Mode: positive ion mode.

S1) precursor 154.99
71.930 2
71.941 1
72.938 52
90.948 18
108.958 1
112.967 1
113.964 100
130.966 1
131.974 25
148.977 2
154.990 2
Reads as inorganic or metal-containing ion. Estimated probability 0.80. RT 4.6 min.

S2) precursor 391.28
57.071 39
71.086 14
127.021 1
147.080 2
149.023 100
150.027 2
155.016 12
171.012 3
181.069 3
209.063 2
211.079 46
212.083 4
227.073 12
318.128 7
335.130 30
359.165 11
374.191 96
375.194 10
Small ions: 71.086 C5H11+, 57.071 C4H9+. RT 4.6 min.

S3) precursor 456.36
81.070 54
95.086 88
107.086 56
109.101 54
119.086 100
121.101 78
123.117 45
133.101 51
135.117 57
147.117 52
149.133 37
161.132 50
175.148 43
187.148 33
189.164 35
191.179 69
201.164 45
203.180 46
Small ions: 161.132 C12H17+, 149.133 C11H17+, 147.117 C11H15+, 135.117 C10H15+, 133.101 C10H13+, 123.117 C9H15+, 119.086 C9H11+, 109.101 C8H13+, 107.086 C8H11+, 95.086 C7H11+, 81.070 C6H9+. RT 4.6 min.

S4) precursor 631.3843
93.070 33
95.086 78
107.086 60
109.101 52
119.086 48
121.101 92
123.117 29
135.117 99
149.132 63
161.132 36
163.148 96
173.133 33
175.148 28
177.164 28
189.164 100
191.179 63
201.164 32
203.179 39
Small ions: 173.133 C13H17+, 161.132 C12H17+, 149.132 C11H17+, 135.117 C10H15+, 123.117 C9H15+, 119.086 C9H11+, 109.101 C8H13+, 107.086 C8H11+, 95.086 C7H11+, 93.070 C7H9+. RT 4.6 min.

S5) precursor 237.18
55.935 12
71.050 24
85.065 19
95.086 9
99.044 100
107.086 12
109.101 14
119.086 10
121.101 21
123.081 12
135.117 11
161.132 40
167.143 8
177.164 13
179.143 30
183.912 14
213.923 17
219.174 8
Unassigned. RT 4.7 min.

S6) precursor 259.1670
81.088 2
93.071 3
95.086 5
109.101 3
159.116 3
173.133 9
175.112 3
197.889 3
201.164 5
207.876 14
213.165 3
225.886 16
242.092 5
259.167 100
Small ions: 109.101 C8H13+, 95.086 C7H11+, 93.071 C7H9+. RT 4.7 min.

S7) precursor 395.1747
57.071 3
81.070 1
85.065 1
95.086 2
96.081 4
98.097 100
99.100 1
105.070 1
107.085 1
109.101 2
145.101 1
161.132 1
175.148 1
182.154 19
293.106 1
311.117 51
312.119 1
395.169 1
Small ions: 98.097 C6H12N+. RT 4.7 min.

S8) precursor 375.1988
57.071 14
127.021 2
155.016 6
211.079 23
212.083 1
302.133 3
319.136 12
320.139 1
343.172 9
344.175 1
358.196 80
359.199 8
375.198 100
Small ions: 57.071 C4H9+. RT 4.7 min.

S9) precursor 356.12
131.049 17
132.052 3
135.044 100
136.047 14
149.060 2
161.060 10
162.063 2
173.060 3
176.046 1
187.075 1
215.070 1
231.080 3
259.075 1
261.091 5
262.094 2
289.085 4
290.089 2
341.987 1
Tentatively Hinokinin, O=C1OCC(Cc2ccc3c(c2)OCO3)C1Cc1ccc2c(c1)OCO2 (C20H18O6, [M+H]+). The selected precursor is its M+1 isotope peak. Estimated probability 0.52. RT 4.7 min.

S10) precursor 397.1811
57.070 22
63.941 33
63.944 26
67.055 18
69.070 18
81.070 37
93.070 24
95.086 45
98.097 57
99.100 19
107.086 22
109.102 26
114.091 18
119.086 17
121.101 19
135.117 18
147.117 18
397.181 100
Small ions: 147.117 C11H15+, 135.117 C10H15+, 119.086 C9H11+, 114.091 C6H12NO+, 109.102 C8H13+, 107.086 C8H11+, 98.097 C6H12N+, 95.086 C7H11+, 93.070 C7H9+, 81.070 C6H9+, 69.070 C5H9+, 67.055 C5H7+, 57.070 C4H9+. RT 4.7 min.

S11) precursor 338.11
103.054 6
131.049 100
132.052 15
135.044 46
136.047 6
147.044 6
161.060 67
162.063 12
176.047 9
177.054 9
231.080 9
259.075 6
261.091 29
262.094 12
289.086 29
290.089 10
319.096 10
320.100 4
Tentatively Hinokinin, O=C1OCC(Cc2ccc3c(c2)OCO3)C1Cc1ccc2c(c1)OCO2 (C20H18O6, [M+H-H2O]+). The selected precursor is its M+1 isotope peak. Estimated probability 0.54. RT 4.8 min.

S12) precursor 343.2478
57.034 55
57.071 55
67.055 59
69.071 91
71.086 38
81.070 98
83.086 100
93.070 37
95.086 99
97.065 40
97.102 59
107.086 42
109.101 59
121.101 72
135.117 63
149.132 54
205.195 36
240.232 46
Small ions: 149.132 C11H17+, 135.117 C10H15+, 109.101 C8H13+, 107.086 C8H11+, 97.102 C7H13+, 97.065 C6H9O+, 95.086 C7H11+, 93.070 C7H9+, 83.086 C6H11+, 81.070 C6H9+, 71.086 C5H11+, 69.071 C5H9+, 67.055 C5H7+, 57.071 C4H9+. RT 4.8 min.

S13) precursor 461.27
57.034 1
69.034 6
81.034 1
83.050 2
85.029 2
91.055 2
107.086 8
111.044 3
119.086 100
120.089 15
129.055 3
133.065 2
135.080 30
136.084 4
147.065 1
Small ions: 135.080 C9H11O+, 119.086 C9H11+, 107.086 C8H11+, 69.034 C4H5O+. RT 4.9 min.

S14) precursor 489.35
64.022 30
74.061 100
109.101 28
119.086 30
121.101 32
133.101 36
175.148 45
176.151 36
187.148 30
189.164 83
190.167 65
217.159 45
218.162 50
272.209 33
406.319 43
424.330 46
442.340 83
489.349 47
Small ions: 133.101 C10H13+, 119.086 C9H11+, 109.101 C8H13+, 74.061 C3H8NO+. RT 4.9 min.

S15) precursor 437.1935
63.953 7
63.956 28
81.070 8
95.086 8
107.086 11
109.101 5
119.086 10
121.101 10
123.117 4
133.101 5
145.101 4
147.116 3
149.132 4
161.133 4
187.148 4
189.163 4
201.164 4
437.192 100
Small ions: 161.133 C12H17+, 149.132 C11H17+, 145.101 C11H13+, 133.101 C10H13+, 123.117 C9H15+, 119.086 C9H11+, 109.101 C8H13+, 107.086 C8H11+, 95.086 C7H11+, 81.070 C6H9+. RT 4.9 min.

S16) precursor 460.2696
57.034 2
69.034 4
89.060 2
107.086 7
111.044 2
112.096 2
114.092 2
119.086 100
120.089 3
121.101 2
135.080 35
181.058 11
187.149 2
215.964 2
Small ions: 135.080 C9H11O+, 119.086 C9H11+, 107.086 C8H11+. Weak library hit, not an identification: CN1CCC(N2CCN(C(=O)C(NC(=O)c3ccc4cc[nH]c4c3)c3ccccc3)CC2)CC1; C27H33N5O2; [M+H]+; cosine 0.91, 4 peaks. RT 4.9 min.

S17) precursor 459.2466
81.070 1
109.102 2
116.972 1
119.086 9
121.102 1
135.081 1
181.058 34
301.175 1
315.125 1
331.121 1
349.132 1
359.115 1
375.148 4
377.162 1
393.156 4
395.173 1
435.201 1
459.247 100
Small ions: 119.086 C9H11+, 109.102 C8H13+. RT 4.9 min.

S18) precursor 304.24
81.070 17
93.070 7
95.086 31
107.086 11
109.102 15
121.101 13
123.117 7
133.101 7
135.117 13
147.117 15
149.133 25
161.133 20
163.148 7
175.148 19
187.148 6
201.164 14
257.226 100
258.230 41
Small ions: 163.148 C12H19+, 161.133 C12H17+, 149.133 C11H17+, 147.117 C11H15+, 135.117 C10H15+, 133.101 C10H13+, 123.117 C9H15+, 109.102 C8H13+, 107.086 C8H11+, 95.086 C7H11+, 93.070 C7H9+, 81.070 C6H9+. RT 4.9 min.

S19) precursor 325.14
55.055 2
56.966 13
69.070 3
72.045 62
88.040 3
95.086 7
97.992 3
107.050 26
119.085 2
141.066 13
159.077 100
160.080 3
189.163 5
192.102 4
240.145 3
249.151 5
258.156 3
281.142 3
Small ions: 159.077 C6H11N2O3+, 141.066 C6H9N2O2+, 107.050 C7H7O+, 95.086 C7H11+, 72.045 C3H6NO+. RT 4.9 min.

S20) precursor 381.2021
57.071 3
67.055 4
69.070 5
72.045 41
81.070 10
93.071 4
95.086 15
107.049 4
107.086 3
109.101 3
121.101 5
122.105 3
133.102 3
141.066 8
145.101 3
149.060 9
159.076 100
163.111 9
Small ions: 159.076 C6H11N2O3+, 141.066 C6H9N2O2+, 95.086 C7H11+, 81.070 C6H9+, 72.045 C3H6NO+. RT 4.9 min.

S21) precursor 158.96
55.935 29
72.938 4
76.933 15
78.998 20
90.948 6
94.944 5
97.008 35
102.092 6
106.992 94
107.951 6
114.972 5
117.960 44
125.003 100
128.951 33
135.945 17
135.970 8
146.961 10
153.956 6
Reads as calcium adduct ion (CaC4H2NO2Na+). Estimated probability 0.69. RT 5.0 min.

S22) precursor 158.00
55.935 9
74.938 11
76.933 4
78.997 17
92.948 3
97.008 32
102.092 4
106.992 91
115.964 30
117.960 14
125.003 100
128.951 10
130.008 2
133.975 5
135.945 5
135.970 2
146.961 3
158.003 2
Reads as inorganic or metal-containing ion. This scan alone may not settle the call. Estimated probability 0.78. RT 5.0 min.

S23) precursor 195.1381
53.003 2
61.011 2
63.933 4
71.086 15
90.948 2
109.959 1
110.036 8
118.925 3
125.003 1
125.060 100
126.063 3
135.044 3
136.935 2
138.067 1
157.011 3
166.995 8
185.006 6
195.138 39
Small ions: 125.060 C7H9O2+, 71.086 C5H11+. RT 5.0 min.

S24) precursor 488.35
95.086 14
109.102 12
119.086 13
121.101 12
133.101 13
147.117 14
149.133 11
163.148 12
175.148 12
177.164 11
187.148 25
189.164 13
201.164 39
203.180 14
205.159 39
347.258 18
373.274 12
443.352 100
Small ions: 163.148 C12H19+, 149.133 C11H17+, 147.117 C11H15+, 133.101 C10H13+, 119.086 C9H11+, 109.102 C8H13+, 95.086 C7H11+. RT 5.1 min.

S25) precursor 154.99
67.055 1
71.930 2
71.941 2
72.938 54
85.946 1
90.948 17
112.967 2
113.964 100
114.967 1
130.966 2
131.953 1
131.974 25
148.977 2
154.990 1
Reads as inorganic or metal-containing ion. Estimated probability 0.80. RT 5.1 min.

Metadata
Sample origin: Euphorbiaceae
Instrument: Q-Exactive Plus
Preparation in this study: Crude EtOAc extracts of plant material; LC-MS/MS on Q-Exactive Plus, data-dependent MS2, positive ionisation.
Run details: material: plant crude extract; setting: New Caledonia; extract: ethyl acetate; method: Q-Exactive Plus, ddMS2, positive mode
Study: New Caledonian Euphorbiaceae part2
MassIVE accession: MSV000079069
